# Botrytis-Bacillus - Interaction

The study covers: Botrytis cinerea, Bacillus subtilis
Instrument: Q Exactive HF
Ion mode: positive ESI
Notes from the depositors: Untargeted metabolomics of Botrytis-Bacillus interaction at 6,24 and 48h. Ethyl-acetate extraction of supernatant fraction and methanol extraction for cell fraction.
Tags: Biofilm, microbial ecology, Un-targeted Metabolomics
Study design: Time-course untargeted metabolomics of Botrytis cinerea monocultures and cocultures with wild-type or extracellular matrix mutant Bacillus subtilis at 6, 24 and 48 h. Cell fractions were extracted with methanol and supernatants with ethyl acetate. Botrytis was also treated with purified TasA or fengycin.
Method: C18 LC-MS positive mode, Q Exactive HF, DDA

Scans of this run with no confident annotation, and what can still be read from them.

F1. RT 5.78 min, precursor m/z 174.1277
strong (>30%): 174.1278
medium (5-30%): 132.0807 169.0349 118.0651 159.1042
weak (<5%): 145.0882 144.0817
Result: [M+H]+ of C12H15N, probably 2,2,4-Trimethyl-1,2-dihydroquinoline, CC1=CC(C)(C)Nc2ccccc21. Likely class: Quinolines and derivatives. Confidence 0.83.
Structure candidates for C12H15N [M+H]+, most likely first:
  2,2,4-Trimethyl-1,2-dihydroquinoline, CC1=CC(C)(C)Nc2ccccc21 83%
  none of these 17%
Assigned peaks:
  174.1278 = C12H16N+ (precursor)
  159.1042 = C11H13N+•
  145.0882 = C10H11N+•
  144.0817 = C10H10N+ (C2H6 lost)
  132.0807 = C9H10N+ (C3H6 lost)
  118.0651 = C8H8N+ (C4H8 lost)

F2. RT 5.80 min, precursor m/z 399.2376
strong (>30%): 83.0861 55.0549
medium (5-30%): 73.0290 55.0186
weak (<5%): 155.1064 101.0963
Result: Ion C21H35O7+, likely [M+H]+ of C21H34O7; structure open. Confidence 0.76.
Assigned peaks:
  155.1064 = C9H15O2+
  101.0963 = C6H13O+
  83.0861 = C6H11+
  73.0290 = C3H5O2+
  55.0549 = C4H7+
  55.0186 = C3H3O+

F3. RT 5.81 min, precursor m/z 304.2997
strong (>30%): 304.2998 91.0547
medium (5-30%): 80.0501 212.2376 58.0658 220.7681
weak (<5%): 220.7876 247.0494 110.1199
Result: Tentatively Benzododecinium, CCCCCCCCCCCC[N+](C)(C)Cc1ccccc1 or a related isomer (C21H38N, [M]+). Confidence 0.68.
Structure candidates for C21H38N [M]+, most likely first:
  Benzododecinium, CCCCCCCCCCCC[N+](C)(C)Cc1ccccc1 68%
  Cetylpyridinium, CCCCCCCCCCCCCCCC[n+]1ccccc1 6%
  none of these 26%
Assigned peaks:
  304.2998 = C21H38N+ (precursor)
  212.2376 = C14H30N+ (C7H8 lost)
  91.0547 = C7H7+
  80.0501 = C5H6N+
  58.0658 = C3H8N+

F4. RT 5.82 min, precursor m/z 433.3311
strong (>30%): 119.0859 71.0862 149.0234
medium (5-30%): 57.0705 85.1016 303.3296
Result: Composition C27H45O4+; not identified further. This scan alone may not settle the call. Confidence 0.95.
Assigned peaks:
  149.0234 = C8H5O3+
  119.0859 = C9H11+
  85.1016 = C6H13+
  71.0862 = C5H11+
  57.0705 = C4H9+

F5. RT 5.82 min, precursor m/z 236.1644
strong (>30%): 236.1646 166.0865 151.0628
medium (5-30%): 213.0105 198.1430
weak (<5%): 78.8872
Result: Tentatively Padimate A, CCCCCOC(=O)c1ccc(N(C)C)cc1 (C14H21NO2, [M+H]+). Likely class: Benzene and substituted derivatives. Confidence 0.62.
Structure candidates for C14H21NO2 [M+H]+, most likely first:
  Padimate A, CCCCCOC(=O)c1ccc(N(C)C)cc1 77%
  3-methylbutyl 3-(dimethylamino)benzoate, CC(C)CCOC(=O)c1cccc(N(C)C)c1 4%
  none of these 19%
Assigned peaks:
  236.1646 = C14H22NO2+ (precursor)
  166.0865 = C9H12NO2+ (C5H10 lost)
  151.0628 = C8H9NO2+•

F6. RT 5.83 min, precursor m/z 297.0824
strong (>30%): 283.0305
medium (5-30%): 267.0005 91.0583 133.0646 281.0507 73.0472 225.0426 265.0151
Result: Likely metal adduct ion. Confidence 0.52.

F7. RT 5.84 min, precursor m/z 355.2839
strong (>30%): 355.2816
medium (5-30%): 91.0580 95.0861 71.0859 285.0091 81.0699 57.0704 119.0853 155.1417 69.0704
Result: Low-mass fragments fit 119.0853 C9H11+, 95.0861 C7H11+, 81.0699 C6H9+, 71.0859 C5H11+, 69.0704 C5H9+, 57.0704 C4H9+.

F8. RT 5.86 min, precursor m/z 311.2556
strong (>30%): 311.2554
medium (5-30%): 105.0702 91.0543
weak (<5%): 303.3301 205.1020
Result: Composition C17H36NaO3+; not identified further. Another ion of the same compound would help confirm this.

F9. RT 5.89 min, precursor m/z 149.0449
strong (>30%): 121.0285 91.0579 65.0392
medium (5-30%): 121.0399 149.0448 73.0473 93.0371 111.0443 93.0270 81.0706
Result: Low-mass fragments fit 111.0443 C6H7O2+.

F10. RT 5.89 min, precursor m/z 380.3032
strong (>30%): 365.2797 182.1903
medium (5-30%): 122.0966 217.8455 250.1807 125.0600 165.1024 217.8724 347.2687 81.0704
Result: Low-mass fragments fit 165.1024 C9H13N2O+, 125.0600 C7H9O2+, 122.0966 C8H12N+, 81.0704 C6H9+.

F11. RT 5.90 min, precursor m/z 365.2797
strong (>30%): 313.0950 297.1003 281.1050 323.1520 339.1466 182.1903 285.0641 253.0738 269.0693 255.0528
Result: Composition C21H37N2O3+; not identified further. This scan alone may not settle the call. Much of the strong signal is not assigned to this ion.

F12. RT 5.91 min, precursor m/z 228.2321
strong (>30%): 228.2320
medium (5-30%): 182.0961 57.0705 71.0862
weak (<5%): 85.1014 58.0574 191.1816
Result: Ion formula probably C14H30NO+. Confidence 0.88.
Assigned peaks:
  228.2320 = C14H30NO+ (precursor)
  85.1014 = C6H13+ (C8H17NO lost)
  71.0862 = C5H11+ (C9H19NO lost)
  57.0705 = C4H9+ (C10H21NO lost)

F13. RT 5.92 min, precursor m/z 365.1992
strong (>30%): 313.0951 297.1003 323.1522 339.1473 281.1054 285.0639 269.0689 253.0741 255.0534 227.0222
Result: Reads as iron adduct ion (FeC16H37O5+). Confidence 0.78.

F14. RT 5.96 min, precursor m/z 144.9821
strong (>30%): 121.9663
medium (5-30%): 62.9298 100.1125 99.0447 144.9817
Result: Likely inorganic or metal-containing ion. Confidence 0.80.

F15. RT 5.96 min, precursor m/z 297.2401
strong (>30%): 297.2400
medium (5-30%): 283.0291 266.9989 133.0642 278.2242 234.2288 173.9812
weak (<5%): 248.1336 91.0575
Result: Likely siloxane background ion. This scan alone may not settle the call. Confidence 0.93.

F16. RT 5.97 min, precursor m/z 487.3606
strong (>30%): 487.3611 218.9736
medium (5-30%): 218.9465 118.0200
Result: Composition C25H52NaO7+; not identified further. Another ion of the same compound would help confirm this.

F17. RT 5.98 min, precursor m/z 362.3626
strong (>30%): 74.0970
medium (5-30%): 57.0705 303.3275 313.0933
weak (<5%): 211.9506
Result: Ion formula probably C21H48NO3+. This scan alone may not settle the call. Confidence 0.90.
Assigned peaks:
  57.0705 = C4H9+

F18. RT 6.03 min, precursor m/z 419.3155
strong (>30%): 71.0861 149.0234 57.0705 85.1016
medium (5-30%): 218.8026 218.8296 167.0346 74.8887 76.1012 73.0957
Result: Ion C26H43O4+, likely [M+H]+ of C26H42O4; structure open. Likely class: Benzene and substituted derivatives. Confidence 0.96.
Structure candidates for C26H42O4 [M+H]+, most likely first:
  Diisononyl phthalate, CC(C)CCCCCCOC(=O)c1ccccc1C(=O)OCCCCCCC(C)C 30%
  Bis(3,5,5-trimethylhexyl) phthalate, CC(CCOC(=O)c1ccccc1C(=O)OCCC(C)CC(C)(C)C)CC(C)(C)C 5%
  bis(2,4-dimethylheptyl) benzene-1,2-dicarboxylate, CCCC(C)CC(C)COC(=O)c1ccccc1C(=O)OCC(C)CC(C)CCC 3%
  none of these 62%
Assigned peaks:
  167.0346 = C8H7O4+
  149.0234 = C8H5O3+
  85.1016 = C6H13+
  71.0861 = C5H11+
  57.0705 = C4H9+

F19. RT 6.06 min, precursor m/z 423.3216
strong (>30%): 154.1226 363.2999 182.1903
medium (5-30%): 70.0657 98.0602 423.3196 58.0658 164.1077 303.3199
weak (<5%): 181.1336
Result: Ion formula probably C24H43N2O4+. Confidence 0.79.
Assigned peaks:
  423.3196 = C24H43N2O4+ (precursor)
  182.1903 = C12H24N+
  181.1336 = C10H17N2O+
  164.1077 = C10H14NO+
  154.1226 = C9H16NO+
  98.0602 = C5H8NO+
  70.0657 = C4H8N+
  58.0658 = C3H8N+

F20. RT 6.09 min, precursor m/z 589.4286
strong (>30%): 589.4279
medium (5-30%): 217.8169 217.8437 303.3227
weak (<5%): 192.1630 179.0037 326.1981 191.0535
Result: Composition C30H62NaO9+; not identified further. Another ion of the same compound would help confirm this.

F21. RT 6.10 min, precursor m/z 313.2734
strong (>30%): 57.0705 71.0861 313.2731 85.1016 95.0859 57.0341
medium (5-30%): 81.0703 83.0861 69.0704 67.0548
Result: Probably MG 16:0, C19H38O4, as [M+H-H2O]+. Confidence 0.84.
Assigned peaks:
  313.2731 = C19H37O3+ (precursor)
  95.0859 = C7H11+
  85.1016 = C6H13+
  83.0861 = C6H11+
  81.0703 = C6H9+
  71.0861 = C5H11+
  69.0704 = C5H9+
  67.0548 = C5H7+
  57.0705 = C4H9+
  57.0341 = C3H5O+

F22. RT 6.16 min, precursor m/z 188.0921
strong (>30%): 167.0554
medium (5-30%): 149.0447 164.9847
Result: Likely siloxane background ion. Confidence 0.95.

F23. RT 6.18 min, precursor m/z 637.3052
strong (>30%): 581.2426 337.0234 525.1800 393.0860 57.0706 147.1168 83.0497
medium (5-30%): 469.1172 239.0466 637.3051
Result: Tentatively CC(C)(C)c1ccc(OP2(=O)OCC3(CO2)COP(=O)(Oc2ccc(C(C)(C)C)cc2C(C)(C)C)OC3)c(C(C)(C)C)c1 (C33H50O8P2, [M+H]+). Likely class: Organic phosphoric acids and derivatives. Confidence 0.65.
Structure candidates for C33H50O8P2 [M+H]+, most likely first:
  CC(C)(C)c1ccc(OP2(=O)OCC3(CO2)COP(=O)(Oc2ccc(C(C)(C)C)cc2C(C)(C)C)OC3)c(C(C)(C)C)c1 65%
  none of these 35%
Assigned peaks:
  637.3051 = C33H51O8P2+ (precursor)
  581.2426 = C29H43O8P2+ (C4H8 lost)
  525.1800 = C25H35O8P2+ (C8H16 lost)
  469.1172 = C21H27O8P2+ (C12H24 lost)
  393.0860 = C15H23O8P2+
  337.0234 = C11H15O8P2+
  239.0466 = C11H12O4P+
  147.1168 = C11H15+
  83.0497 = C5H7O+
  57.0706 = C4H9+

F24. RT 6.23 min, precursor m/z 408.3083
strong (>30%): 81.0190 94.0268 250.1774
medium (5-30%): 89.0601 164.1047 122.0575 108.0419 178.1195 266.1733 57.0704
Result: Low-mass fragments fit 89.0601 C4H9O2+, 57.0704 C4H9+.

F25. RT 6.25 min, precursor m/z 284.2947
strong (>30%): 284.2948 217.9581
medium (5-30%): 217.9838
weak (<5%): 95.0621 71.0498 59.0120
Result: Composition C18H38NO+; not identified further. This scan alone may not settle the call.

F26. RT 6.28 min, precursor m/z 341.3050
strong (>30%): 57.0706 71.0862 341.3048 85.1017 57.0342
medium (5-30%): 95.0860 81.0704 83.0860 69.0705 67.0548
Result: Probably MG 18:0, C21H42O4, as [M+H-H2O]+. Confidence 0.81.
Assigned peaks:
  341.3048 = C21H41O3+ (precursor)
  95.0860 = C7H11+
  85.1017 = C6H13+
  83.0860 = C6H11+
  81.0704 = C6H9+
  71.0862 = C5H11+
  69.0705 = C5H9+
  67.0548 = C5H7+
  57.0706 = C4H9+
  57.0342 = C3H5O+

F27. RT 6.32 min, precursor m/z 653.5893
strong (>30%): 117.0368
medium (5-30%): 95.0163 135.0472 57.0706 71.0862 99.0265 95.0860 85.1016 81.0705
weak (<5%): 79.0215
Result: Low-mass fragments fit 95.0860 C7H11+, 85.1016 C6H13+, 81.0705 C6H9+. Tentative formulas, best first: C41H81O3S+ (75% of fragment height).

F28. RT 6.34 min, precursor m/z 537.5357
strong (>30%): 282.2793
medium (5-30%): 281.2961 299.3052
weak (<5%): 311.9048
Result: Likely N-[2-(hexadecanoylamino)ethyl]hexadecanamide, CCCCCCCCCCCCCCCC(=O)NCCNC(=O)CCCCCCCCCCCCCCC or a close isomer (C34H68N2O2, [M+H]+). Likely class: Fatty Acyls. Confidence 0.72.
Structure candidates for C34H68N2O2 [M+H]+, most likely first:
  N-[2-(hexadecanoylamino)ethyl]hexadecanamide, CCCCCCCCCCCCCCCC(=O)NCCNC(=O)CCCCCCCCCCCCCCC 72%
  2-hexyl-N-[2-(2-hexyldecanoylamino)ethyl]decanamide, CCCCCCCCC(CCCCCC)C(=O)NCCNC(=O)C(CCCCCC)CCCCCCCC 4%
  none of these 24%
Assigned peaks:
  282.2793 = C18H36NO+
  281.2961 = C18H37N2+

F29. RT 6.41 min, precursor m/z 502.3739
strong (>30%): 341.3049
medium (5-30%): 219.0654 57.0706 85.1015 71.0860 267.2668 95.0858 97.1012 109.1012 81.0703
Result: Ion C27H52NO7+, likely [M+NH4]+ of C27H48O7; structure open. Confidence 0.73.
Assigned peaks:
  341.3049 = C21H41O3+ (C6H11NO4 lost)
  219.0654 = C12H11O4+
  109.1012 = C8H13+
  97.1012 = C7H13+
  95.0858 = C7H11+
  85.1015 = C6H13+
  81.0703 = C6H9+
  71.0860 = C5H11+
  57.0706 = C4H9+

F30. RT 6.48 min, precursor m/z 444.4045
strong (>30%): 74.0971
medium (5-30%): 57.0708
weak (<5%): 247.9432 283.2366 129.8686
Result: Ion formula probably C26H54NO4+. Confidence 0.70.
Structure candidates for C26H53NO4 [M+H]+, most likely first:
  (1-hydroxy-3-octadecoxypropan-2-yl) N-butylcarbamate, CCCCCCCCCCCCCCCCCCOCC(CO)OC(=O)NCCCC 20%
  none of these 80%
Assigned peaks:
  74.0971 = C4H12N+
  57.0708 = C4H9+
